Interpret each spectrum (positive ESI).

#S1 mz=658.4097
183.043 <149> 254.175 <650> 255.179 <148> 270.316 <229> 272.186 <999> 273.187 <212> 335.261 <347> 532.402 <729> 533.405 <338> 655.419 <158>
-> Unassigned. RT = 515 s

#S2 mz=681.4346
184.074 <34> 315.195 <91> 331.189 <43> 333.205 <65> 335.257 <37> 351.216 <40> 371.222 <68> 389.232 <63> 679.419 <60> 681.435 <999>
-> Tentative formulas, best first: C41H61O8+, score 0.11. RT = 521 s

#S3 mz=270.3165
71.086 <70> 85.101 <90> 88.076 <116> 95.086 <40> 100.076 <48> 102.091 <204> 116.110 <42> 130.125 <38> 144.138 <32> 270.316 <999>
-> Ion formula C18H40N+; adduct and structure open. RT = 522 s

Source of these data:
Source given for the study: food metagenome
Instrument: maXis
Treatment: raw
Material: brussel sprout
Method: C18 RP-UHPLC, maXis Impact QTOF, positive mode
Extract: ethanol
Title: Qiime2 Metabolomics Plugin - Tutorial - Categorical Data
Keywords: categorical data, food
